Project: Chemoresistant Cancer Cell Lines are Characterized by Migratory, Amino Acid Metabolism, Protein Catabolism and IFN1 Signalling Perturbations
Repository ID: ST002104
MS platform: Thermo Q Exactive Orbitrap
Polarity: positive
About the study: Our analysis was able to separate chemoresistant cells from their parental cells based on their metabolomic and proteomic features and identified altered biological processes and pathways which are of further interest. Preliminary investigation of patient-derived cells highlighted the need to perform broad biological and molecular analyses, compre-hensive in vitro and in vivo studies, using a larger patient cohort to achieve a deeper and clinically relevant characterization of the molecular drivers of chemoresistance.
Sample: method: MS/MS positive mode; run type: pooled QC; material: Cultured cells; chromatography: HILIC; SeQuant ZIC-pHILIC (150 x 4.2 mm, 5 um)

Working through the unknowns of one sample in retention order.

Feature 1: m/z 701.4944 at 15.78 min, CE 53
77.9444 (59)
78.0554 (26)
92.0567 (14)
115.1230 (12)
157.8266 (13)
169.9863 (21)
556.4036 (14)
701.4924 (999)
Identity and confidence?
Tentative composition C36H66N6NaO6+. This ion alone may not settle the call.

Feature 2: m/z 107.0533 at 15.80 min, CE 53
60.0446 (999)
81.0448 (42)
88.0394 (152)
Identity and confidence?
Not annotated.

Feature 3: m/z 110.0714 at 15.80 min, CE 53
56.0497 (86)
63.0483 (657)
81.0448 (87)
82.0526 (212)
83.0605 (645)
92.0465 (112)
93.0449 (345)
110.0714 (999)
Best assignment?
The ion is C5H8N3+. Possibly formed in the source.
Peaks: 56.0497 C3H6N+ (C2H2N2 lost) | 81.0448 C4H5N2+ (CH3N lost) | 83.0605 C4H7N2+ (HCN lost) | 93.0449 C5H5N2+ (NH3 lost) | 110.0714 precursor

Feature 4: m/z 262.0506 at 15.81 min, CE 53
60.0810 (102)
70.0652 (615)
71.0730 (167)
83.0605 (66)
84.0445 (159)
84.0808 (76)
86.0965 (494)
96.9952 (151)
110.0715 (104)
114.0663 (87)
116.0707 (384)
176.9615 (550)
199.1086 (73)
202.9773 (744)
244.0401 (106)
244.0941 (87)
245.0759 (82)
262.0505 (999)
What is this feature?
Ranked ion formulas (unconfirmed): C6H17NO6PS+ (73% of fragment height); C11H13NNaO3S+ (73% of fragment height); C8H17KNO4S+ (73% of fragment height). Precursor loses H2O to 244.0401, C3H9N to 202.9773. Low-mass fragments fit 116.0707 C5H10NO2+, 114.0663 C4H8N3O+, 110.0715 C5H8N3+, 84.0808 C5H10N+, 84.0445 C4H6NO+, 83.0605 C4H7N2+, 70.0652 C4H8N+, 60.0810 C3H10N+. Commonly read as 84.0445 (glutamate or glutamine fragment), 70.0652 (proline immonium), though other structures fit.

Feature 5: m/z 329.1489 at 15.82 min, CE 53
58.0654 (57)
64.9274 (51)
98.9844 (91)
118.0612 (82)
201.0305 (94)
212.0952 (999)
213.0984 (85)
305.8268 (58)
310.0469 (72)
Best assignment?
Ranked ion formulas (unconfirmed): C18H21N2O4+ (34% of fragment height). Low-mass fragments fit 58.0654 C3H8N+.

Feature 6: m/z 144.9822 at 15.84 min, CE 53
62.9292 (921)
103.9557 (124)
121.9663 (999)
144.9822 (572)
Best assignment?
Likely inorganic or metal-containing ion.

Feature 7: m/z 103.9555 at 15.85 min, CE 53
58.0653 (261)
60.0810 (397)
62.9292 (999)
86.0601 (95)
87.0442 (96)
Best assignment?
Unknown.

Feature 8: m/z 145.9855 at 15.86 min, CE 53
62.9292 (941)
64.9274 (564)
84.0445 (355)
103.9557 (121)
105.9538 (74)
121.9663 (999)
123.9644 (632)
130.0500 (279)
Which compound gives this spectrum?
Likely inorganic or metal-containing ion.

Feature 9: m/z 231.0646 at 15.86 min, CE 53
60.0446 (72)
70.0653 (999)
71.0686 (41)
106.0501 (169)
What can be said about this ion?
Ranked ion formulas (unconfirmed): C5H15N2O6S+ (85% of fragment height). Low-mass fragments fit 106.0501 C3H8NO3+, 70.0653 C4H8N+, 60.0446 C2H6NO+. Commonly read as 70.0653 (proline immonium), though other structures fit. The spectrum may be mixed.

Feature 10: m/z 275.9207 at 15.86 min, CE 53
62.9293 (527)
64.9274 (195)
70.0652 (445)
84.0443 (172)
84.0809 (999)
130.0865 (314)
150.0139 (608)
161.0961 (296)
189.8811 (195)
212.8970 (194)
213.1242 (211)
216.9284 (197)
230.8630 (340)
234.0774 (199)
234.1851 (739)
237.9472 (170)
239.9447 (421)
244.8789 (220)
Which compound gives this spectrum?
Precursor loses CH5N to 244.8789, HCl to 239.9447, C2H7N to 230.8630. Low-mass fragments fit 70.0652 C4H8N+. Commonly read as 70.0652 (proline immonium), though other structures fit.

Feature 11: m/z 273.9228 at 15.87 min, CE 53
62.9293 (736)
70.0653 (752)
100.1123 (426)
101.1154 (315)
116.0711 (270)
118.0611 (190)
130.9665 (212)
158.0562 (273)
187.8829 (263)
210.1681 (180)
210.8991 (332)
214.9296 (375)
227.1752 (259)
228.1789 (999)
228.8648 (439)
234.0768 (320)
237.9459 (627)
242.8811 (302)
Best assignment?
Likely inorganic or metal-containing ion.

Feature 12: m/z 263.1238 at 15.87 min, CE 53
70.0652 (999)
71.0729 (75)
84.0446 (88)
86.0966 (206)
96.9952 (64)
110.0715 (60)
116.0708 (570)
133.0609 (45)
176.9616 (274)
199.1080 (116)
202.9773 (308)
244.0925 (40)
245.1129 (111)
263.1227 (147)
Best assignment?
Tentative composition C10H19N2O6+. Class: Carboxylic acids and derivatives.
Candidates for C10H18N2O6 [M+H]+, with the chance of each: 46% ornaline, NCCCC(NC(CCC(=O)O)C(=O)O)C(=O)O | 54% not listed
Peaks: 70.0652 C4H8N+ | 84.0446 C4H6NO+ | 86.0966 C5H12N+ | 116.0708 C5H10NO2+ | 133.0609 C4H9N2O3+ | 199.1080 C9H15N2O3+ (CH2O2 + H2O lost) | 245.1129 C10H17N2O5+ (H2O lost) | 263.1227 precursor

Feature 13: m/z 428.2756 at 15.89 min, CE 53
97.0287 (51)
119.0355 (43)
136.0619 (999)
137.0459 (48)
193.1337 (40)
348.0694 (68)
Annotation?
Low-mass fragments fit 136.0619 C5H6N5+, 97.0287 C5H5O2+. Commonly read as 136.0619 (protonated adenine), though other structures fit. The spectrum may be mixed.

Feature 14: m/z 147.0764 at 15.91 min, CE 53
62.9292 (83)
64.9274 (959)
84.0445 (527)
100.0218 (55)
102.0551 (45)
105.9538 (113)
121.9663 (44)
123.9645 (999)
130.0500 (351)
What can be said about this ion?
The ion is C5H11N2O3+. Much of the strong signal is not assigned to this ion. The spectrum may be mixed.

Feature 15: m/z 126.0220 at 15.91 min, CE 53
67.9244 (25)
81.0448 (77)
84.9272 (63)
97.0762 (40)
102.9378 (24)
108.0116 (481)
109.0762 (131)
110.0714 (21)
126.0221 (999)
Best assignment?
Tentatively Taurine, NCCS(=O)(=O)O (C2H7NO3S, [M+H]+). The call may need more than this one scan.
Candidates for C2H7NO3S [M+H]+, with the chance of each: 66% Taurine, NCCS(=O)(=O)O | 34% not listed
Peaks: 108.0116 C2H6NO2S+ (H2O lost) | 126.0221 precursor

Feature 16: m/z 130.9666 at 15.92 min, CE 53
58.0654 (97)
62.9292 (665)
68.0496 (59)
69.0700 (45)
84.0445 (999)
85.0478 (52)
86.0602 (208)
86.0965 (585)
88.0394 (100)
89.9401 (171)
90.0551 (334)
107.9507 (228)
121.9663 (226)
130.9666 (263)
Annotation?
Probably not a sample metabolite as such: copper adduct ion, CuC3H4N2+.

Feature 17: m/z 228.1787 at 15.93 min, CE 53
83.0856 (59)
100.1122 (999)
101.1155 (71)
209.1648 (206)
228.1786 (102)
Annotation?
Tentatively 1,8-diazacyclotetradecane-2,7-dione, O=C1CCCCC(=O)NCCCCCCN1 (C12H22N2O2, [M+H]+). The selected precursor is its M+1 isotope peak.

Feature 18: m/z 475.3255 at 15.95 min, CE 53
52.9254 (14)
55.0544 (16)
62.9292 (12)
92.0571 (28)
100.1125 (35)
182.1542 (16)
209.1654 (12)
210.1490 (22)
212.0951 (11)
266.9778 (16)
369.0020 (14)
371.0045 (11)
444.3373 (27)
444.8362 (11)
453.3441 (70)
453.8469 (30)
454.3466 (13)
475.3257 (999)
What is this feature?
Low-mass fragments fit 100.1125 C6H14N+, 55.0544 C4H7+.

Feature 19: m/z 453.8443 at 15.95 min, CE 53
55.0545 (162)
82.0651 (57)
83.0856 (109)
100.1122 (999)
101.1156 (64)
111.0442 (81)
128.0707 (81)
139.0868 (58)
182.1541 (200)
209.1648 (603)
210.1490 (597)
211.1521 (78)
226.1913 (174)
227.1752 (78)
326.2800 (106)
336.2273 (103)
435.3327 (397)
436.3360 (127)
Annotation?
Low-mass fragments fit 139.0868 C7H11N2O+, 128.0707 C6H10NO2+, 111.0442 C6H7O2+, 100.1122 C6H14N+, 83.0856 C6H11+, 82.0651 C5H8N+, 55.0545 C4H7+. The spectrum may be mixed.

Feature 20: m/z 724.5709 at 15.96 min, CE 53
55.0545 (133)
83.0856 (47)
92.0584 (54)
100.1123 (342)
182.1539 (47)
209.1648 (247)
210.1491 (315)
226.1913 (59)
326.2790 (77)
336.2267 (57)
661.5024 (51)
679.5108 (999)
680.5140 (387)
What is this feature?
Low-mass fragments fit 100.1123 C6H14N+, 55.0545 C4H7+.

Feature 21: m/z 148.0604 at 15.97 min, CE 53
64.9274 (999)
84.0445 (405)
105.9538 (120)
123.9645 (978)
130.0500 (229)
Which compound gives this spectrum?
C5H9NO4, seen as [M+H]+; assigned to glutamic acid, NC(CCC(=O)O)C(=O)O. Much of the strong signal is not assigned to this ion. The spectrum may be mixed.

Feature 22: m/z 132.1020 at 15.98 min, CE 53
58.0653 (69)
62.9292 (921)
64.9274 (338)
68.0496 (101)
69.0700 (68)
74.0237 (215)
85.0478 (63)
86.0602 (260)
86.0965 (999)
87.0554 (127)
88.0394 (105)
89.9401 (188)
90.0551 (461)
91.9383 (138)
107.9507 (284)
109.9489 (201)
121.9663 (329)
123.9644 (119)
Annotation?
C6H14NO2+; most likely C6H13NO2 as [M+H]+. No structure assigned. The spectrum may be mixed.

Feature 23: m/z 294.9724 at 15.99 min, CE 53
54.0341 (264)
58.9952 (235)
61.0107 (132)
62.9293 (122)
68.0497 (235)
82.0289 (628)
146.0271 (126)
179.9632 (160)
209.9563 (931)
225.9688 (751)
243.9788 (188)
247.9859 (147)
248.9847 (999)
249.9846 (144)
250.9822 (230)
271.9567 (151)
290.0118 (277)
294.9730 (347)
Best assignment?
Likely inorganic or metal-containing ion.

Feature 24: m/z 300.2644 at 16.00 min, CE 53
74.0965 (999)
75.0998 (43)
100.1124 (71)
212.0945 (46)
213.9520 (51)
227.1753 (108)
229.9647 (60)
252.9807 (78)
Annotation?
Ranked ion formulas (unconfirmed): C16H34N3O2+ (52% of fragment height). Low-mass fragments fit 100.1124 C6H14N+, 74.0965 C4H12N+.

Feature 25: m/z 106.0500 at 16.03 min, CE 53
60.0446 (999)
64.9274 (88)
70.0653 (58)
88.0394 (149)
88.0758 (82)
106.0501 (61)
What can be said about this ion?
[M+H]+ of C3H7NO3, probably SERINE, NC(CO)C(=O)O. Class: Carboxylic acids and derivatives.
Candidates for C3H7NO3 [M+H]+, with the chance of each: 82% SERINE, NC(CO)C(=O)O | 18% not listed
Peaks: 60.0446 C2H6NO+ (CH2O2 lost) | 88.0394 C3H6NO2+ (H2O lost) | 106.0501 precursor
